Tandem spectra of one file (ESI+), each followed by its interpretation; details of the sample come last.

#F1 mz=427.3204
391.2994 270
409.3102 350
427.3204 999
Likely formula C28H42O3 ([M+H]+, ion C28H43O3+).
Fragment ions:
- 391.2994: C28H39O+ (2 H2O lost)
- 409.3102: C28H41O2+ (H2O lost)
- 427.3204: precursor

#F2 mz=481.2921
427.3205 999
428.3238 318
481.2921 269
Best ion formula, uncertain: C28H42NaO5+. Another ion of the same compound would help confirm this. Some main peaks are unassigned, so the spectrum may be mixed.

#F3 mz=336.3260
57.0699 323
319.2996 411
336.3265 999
The ion is C22H42NO+. A better scan would help confirm this.
Fragment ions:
- 57.0699: C4H9+
- 319.2996: C22H39O+ (NH3 lost)
- 336.3265: precursor

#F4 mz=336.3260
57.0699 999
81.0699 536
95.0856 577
The ion is C22H42NO+.
Fragment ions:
- 57.0699: C4H9+
- 81.0699: C6H9+
- 95.0856: C7H11+

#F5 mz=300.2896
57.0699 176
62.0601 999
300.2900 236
[M+H]+ of C18H37NO2; probably Palmitoylethanolamide, CCCCCCCCCCCCCCCC(=O)NCCO or a near isomer. Likely class: Organonitrogen compounds.
Fragment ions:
- 57.0699: C4H9+
- 62.0601: C2H8NO+
- 300.2900: precursor
Structure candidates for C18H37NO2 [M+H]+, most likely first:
- Palmitoylethanolamide, CCCCCCCCCCCCCCCC(=O)NCCO, p=18%
- something else, p=82%

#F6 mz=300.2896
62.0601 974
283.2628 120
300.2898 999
[M+H]+ of C18H37NO2: Palmitoylethanolamide, CCCCCCCCCCCCCCCC(=O)NCCO, or an isomer much like it. Likely class: Organonitrogen compounds.
Fragment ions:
- 62.0601: C2H8NO+
- 283.2628: C18H35O2+ (NH3 lost)
- 300.2898: precursor
Structure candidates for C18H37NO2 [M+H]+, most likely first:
- Palmitoylethanolamide, CCCCCCCCCCCCCCCC(=O)NCCO, p=90%
- something else, p=10%

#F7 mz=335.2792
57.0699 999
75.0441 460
Likely formula C18H38O5 ([M+H]+, ion C18H39O5+).
Fragment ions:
- 57.0699: C4H9+
- 75.0441: C3H7O2+
Structure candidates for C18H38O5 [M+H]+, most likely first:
- 3-(3-dodecoxy-2-hydroxypropoxy)propane-1,2-diol, CCCCCCCCCCCCOCC(O)COCC(O)CO, p=14%
- something else, p=86%

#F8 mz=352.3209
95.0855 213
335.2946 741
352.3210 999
The ion is C22H42NO2+. A better scan would help confirm this.
Fragment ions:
- 95.0855: C7H11+
- 335.2946: C22H39O2+ (NH3 lost)
- 352.3210: precursor

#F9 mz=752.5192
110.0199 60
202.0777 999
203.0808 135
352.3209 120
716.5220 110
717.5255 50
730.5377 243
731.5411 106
Likely formula C40H76NO8P ([M+Na]+, ion C40H76NNaO8P+). A better scan would help confirm this.
Fragment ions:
- 352.3209: C22H42NO2+

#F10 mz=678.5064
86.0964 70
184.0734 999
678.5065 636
Likely formula C36H72NO8P ([M+H]+, ion C36H73NO8P+). Likely class: Glycerophospholipids.
Fragment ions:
- 86.0964: C5H12N+
- 184.0734: C5H15NO4P+
- 678.5065: precursor

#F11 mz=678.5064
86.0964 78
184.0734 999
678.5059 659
Likely formula C36H72NO8P ([M+H]+, ion C36H73NO8P+). Likely class: Glycerophospholipids.
Fragment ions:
- 86.0964: C5H12N+
- 184.0734: C5H15NO4P+
- 678.5059: precursor

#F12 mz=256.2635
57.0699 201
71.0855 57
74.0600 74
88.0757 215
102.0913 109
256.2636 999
[M+H]+ of C16H33NO; probably 4-Dodecylmorpholine, CCCCCCCCCCCCN1CCOCC1 or a near isomer.
Fragment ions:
- 57.0699: C4H9+
- 71.0855: C5H11+
- 74.0600: C3H8NO+
- 88.0757: C4H10NO+
- 102.0913: C5H12NO+
- 256.2636: precursor
Structure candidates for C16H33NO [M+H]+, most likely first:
- 4-Dodecylmorpholine, CCCCCCCCCCCCN1CCOCC1, p=77%
- Palmitamide, CCCCCCCCCCCCCCCC(N)=O, p=9%
- something else, p=14%

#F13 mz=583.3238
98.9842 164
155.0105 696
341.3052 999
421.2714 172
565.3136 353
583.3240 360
A weak lead: LPI 18:0, C27H53O12P, [M+H-H2O]+.
Fragment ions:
- 98.9842: H4O4P+
- 155.0105: C3H8O5P+
- 341.3052: C21H41O3+
- 421.2714: C21H42O6P+
- 565.3136: C27H50O10P+ (H2O lost)
- 583.3240: precursor

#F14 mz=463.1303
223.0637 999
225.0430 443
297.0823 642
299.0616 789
Best ion formula, uncertain: C23H22F3N2O3S+.
Fragment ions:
- 297.0823: C20H10FN2+
- 299.0616: C16H13NO3S+•

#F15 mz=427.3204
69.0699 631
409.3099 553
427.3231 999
The ion is C28H43O3+.
Fragment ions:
- 69.0699: C5H9+
- 409.3099: C28H41O2+ (H2O lost)
- 427.3231: precursor
